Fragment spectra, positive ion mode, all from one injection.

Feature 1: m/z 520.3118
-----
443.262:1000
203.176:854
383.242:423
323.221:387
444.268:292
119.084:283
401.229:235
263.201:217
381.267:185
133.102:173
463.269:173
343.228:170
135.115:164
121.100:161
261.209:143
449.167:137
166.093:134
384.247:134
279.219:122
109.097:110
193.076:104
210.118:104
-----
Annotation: Composition C25H46NO10+; not identified further. This scan alone may not settle the call. Elutes at 5.8 min.

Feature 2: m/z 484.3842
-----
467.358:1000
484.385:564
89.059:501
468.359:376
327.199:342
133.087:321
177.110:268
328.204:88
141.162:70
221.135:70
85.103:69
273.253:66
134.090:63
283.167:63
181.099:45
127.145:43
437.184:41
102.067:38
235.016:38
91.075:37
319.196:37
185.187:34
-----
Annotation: Likely formula C24H50O8 ([M+NH4]+, ion C24H54NO8+). This scan alone may not settle the call. (p = 0.70). Elutes at 5.9 min.
Candidates for C24H50O8 [M+NH4]+, with the chance of each: CCCCCCCCCCOCCOCCOCCOCCOCCOCCOCCO: 0.24; CCCCCCCCCCC(O)COCCOCCOCCOCCOCCOCCO: 0.04; CCCCCC(CCCC)OCCOCCOCCOCCOCCOCCOCCO: 0.03; other: 0.69
Fragment ions: 89.059: C4H9O2+; 327.199: C14H31O8+; 467.358: C24H51O8+ loss of NH3; 484.385: precursor

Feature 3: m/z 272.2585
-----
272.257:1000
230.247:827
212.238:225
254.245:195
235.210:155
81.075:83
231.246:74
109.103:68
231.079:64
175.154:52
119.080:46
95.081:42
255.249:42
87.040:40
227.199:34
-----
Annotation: Likely formula C16H33NO2 ([M+H]+, ion C16H34NO2+). This scan alone may not settle the call. (p = 0.89). Elutes at 6.0 min.
Candidates for C16H33NO2 [M+H]+, with the chance of each: CC(=O)NCCCCCCCCCCCCCCO (in silico): 0.06; CCCCCCCCCCCCC(CO)NC(C)=O (in silico): 0.04; other: 0.90
Fragment ions: 212.238: C14H30N+ loss of C2H4O2; 227.199: C14H27O2+ loss of C2H7N; 230.247: C14H32NO+ loss of C2H2O; 272.257: precursor

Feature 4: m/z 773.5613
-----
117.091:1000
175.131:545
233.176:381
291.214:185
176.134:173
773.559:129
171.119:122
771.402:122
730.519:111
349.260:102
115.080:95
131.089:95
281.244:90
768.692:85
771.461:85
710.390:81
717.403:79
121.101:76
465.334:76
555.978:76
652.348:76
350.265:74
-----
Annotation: Likely formula C39H80O14 ([M+H]+, ion C39H81O14+). (p = 0.75). Elutes at 5.8 min.
Candidates for C39H80O14 [M+H]+, with the chance of each: CC(O)COC(C)COC(C)COC(C)COC(C)COC(C)COC(C)COC(C)COC(C)COC(C)COC(C)COC(C)COC(C)CO: 0.44; other: 0.56
Fragment ions: 117.091: C6H13O2+; 121.101: C9H13+; 233.176: C12H25O4+; 291.214: C15H31O5+; 773.559: precursor

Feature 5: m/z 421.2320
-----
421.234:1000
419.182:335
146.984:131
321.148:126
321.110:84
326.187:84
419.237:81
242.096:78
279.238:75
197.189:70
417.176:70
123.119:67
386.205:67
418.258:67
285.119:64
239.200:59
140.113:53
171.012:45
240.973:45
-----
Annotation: Ion formula probably C18H39NaO7P+. Elutes at 6.1 min.

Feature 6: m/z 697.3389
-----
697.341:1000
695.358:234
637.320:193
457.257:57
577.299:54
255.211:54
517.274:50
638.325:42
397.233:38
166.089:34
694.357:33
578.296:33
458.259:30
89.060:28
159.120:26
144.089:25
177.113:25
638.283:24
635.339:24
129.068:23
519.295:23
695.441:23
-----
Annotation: Ion formula probably C33H54NaO14+. This scan alone may not settle the call. (p = 0.81). Elutes at 6.1 min.
Fragment ions: 89.060: C4H9O2+; 177.113: C8H17O4+; 255.211: C19H27+; 397.233: C23H34NaO4+; 457.257: C25H38NaO6+; 517.274: C27H42NaO8+; 578.296: C27H46O13+•; 635.339: C32H52NaO11+ loss of CH2O3; 697.341: precursor

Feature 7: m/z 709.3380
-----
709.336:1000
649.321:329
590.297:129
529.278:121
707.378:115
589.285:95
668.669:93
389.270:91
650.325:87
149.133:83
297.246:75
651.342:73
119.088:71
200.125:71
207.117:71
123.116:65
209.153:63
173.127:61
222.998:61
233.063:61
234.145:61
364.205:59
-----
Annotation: Ion formula probably C34H54NaO14+. This scan alone may not settle the call. Elutes at 6.0 min.

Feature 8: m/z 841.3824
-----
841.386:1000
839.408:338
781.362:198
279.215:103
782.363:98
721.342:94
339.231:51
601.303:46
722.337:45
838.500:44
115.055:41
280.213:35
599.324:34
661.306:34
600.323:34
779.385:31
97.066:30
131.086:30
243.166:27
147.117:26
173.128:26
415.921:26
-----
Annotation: Ion formula probably C41H54N8NaO10+. This scan alone may not settle the call. (p = 0.79). Elutes at 6.0 min.
Fragment ions: 131.086: C10H11+; 147.117: C11H15+; 173.128: C8H17N2O2+; 339.231: C23H31O2+; 779.385: C40H52N8NaO7+ loss of CH2O3; 781.362: C39H50N8NaO8+ loss of C2H4O2; 841.386: precursor

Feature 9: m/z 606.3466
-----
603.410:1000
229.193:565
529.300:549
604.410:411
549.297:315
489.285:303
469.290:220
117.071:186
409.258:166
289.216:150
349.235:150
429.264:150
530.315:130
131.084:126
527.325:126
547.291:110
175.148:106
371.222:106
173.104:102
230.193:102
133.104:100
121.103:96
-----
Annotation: Ion formula probably C29H52NO12+. This scan alone may not settle the call. Elutes at 5.9 min.

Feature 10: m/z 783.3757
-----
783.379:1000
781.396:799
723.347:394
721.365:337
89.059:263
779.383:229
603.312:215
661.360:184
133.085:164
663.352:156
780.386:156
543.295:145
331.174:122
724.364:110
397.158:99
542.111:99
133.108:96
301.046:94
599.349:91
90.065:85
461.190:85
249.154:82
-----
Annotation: Mass differences fit C6H12O6 to 603.312. Small ions: 89.059 C4H9O2+. Commonly read as 89.059 (polyethylene glycol unit), though other structures fit. No confident formula. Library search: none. Elutes at 6.0 min.

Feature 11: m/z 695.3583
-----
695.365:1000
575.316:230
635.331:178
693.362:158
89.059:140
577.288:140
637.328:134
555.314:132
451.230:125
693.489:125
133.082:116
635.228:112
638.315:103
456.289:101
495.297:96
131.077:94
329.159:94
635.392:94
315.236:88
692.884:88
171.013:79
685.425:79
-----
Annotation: Ion formula probably C36H55O13+. This scan alone may not settle the call. Elutes at 6.0 min.

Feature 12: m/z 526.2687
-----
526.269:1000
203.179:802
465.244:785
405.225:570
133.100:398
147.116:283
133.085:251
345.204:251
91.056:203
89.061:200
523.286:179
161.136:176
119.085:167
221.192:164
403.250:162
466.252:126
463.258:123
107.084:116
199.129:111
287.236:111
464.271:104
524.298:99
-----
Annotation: Small ions: 147.116 C11H15+, 133.100 C10H13+, 119.085 C9H11+. No confident formula. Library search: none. Elutes at 6.0 min.

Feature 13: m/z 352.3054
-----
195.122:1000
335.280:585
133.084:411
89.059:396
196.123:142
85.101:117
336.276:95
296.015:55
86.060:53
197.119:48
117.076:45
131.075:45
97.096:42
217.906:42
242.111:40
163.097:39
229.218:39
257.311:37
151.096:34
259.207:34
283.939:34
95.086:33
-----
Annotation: Ion formula probably C18H42NO5+. This scan alone may not settle the call. (p = 0.73). Elutes at 5.8 min.
Candidates for C18H38O5 [M+NH4]+, with the chance of each: 2-[2-[2-(2-decoxyethoxy)ethoxy]ethoxy]ethanol, CCCCCCCCCCOCCOCCOCCOCCO: 0.27; other: 0.73
Fragment ions: 85.101: C6H13+; 195.122: C8H19O5+; 335.280: C18H39O5+ loss of NH3

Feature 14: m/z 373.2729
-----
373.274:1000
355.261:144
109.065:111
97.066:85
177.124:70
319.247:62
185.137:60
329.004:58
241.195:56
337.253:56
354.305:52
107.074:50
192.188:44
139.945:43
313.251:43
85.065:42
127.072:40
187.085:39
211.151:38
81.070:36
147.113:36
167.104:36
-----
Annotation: Composition C24H37O3+; not identified further. Elutes at 6.0 min.

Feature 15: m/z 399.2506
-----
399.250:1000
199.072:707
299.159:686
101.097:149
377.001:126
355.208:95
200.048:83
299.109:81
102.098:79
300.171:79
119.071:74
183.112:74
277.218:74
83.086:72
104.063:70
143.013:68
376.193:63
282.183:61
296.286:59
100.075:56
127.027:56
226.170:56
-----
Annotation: Composition C18H40O7P+; not identified further. This scan alone may not settle the call. Elutes at 6.1 min.

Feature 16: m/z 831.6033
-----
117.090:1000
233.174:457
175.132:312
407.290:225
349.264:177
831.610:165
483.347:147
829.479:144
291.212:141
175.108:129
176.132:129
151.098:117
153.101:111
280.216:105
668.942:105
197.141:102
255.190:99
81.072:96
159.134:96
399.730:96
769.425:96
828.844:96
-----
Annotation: Ion formula probably C42H87O15+. (p = 0.58). Elutes at 6.0 min.
Candidates for C42H86O15 [M+H]+, with the chance of each: OCCCOCCCOCCCOCCCOCCCOCCCOCCCOCCCOCCCOCCCOCCCOCCCOCCCOCCCO: 0.20; CC(O)COC(C)COC(C)COC(C)COC(C)COC(C)COC(C)COC(C)COC(C)COC(C)COC(C)COC(C)COC(C)COC(C)CO: 0.19; other: 0.61
Fragment ions: 117.090: C6H13O2+; 175.132: C9H19O3+; 233.174: C12H25O4+; 291.212: C22H27+; 831.610: precursor

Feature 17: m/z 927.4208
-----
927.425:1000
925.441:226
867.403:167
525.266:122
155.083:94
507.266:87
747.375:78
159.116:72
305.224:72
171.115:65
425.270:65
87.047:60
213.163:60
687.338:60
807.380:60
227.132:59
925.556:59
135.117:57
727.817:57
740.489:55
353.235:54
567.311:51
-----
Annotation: Small ions: 159.116 C12H15+, 135.117 C10H15+. No confident formula. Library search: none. Elutes at 6.1 min.

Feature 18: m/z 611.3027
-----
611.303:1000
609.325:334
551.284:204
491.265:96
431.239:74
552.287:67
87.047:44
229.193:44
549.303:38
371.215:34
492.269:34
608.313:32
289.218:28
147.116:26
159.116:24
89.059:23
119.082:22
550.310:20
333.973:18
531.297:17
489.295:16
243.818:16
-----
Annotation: Ion formula probably C29H48NaO12+. This scan alone may not settle the call. (p = 0.79). Elutes at 5.9 min.
Fragment ions: 89.059: C4H9O2+; 147.116: C11H15+; 159.116: C12H15+; 431.239: C23H36NaO6+; 491.265: C27H39O8+; 549.303: C28H46NaO9+ loss of CH2O3; 611.303: precursor

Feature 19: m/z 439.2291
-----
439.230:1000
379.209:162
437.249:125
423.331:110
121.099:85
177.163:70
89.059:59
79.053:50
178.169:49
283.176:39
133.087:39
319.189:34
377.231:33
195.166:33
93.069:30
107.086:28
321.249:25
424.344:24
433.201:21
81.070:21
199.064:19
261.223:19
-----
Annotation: Likely formula C21H36O8 ([M+Na]+, ion C21H36NaO8+). (p = 0.88). Elutes at 5.9 min.
Fragment ions: 79.053: C6H7+; 81.070: C6H9+; 89.059: C4H9O2+; 93.069: C7H9+; 107.086: C8H11+; 177.163: C13H21+; 283.176: C12H27O7+; 377.231: C20H34NaO5+ loss of CH2O3; 379.209: C19H32NaO6+ loss of C2H4O2; 439.230: precursor

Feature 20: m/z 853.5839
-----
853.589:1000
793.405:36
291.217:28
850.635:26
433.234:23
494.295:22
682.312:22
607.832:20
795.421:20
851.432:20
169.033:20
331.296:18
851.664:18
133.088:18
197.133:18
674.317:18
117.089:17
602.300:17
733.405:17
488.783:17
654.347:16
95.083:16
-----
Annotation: Ion formula probably C42H86NaO15+. Another ion of the same compound would help confirm this. Elutes at 6.0 min.

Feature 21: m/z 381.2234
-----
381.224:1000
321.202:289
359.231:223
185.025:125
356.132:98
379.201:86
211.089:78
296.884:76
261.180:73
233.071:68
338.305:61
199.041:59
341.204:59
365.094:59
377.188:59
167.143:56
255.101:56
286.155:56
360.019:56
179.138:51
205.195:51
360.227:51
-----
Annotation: Ion formula probably C19H34NaO6+. This scan alone may not settle the call. Elutes at 6.0 min.

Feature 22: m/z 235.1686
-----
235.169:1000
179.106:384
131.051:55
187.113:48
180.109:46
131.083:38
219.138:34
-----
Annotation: Likely 3,5-Ditert-butyl-4-hydroxybenzaldehyde, CC(C)(C)c1cc(C=O)cc(C(C)(C)C)c1O (C15H22O2, [M+H]+). (p = 0.88). Elutes at 5.9 min.
Candidates for C15H22O2 [M+H]+, with the chance of each: 3,5-Ditert-butyl-4-hydroxybenzaldehyde, CC(C)(C)c1cc(C=O)cc(C(C)(C)C)c1O: 0.88; 3,5-Di-tert-butylsalicylaldehyde, CC(C)(C)c1cc(C=O)c(O)c(C(C)(C)C)c1: 0.05; other: 0.07
Fragment ions: 179.106: C11H15O2+ (*c1cc(C=O)cc(C(C)(C)C)c1O); 187.113: C13H15O+ loss of C2H8O; 219.138: C14H19O2+ loss of CH4; 235.169: precursor

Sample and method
Organism or sample type: Homo sapiens
MS platform: maXis
Study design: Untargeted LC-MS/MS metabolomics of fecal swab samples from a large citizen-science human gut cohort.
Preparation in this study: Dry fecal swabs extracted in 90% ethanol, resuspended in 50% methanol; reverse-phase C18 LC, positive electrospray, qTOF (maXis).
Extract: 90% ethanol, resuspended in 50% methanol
Material: feces
Clinical group: unhealthy (not otherwise specified)
Study: AmericanGut3K dataset
MassIVE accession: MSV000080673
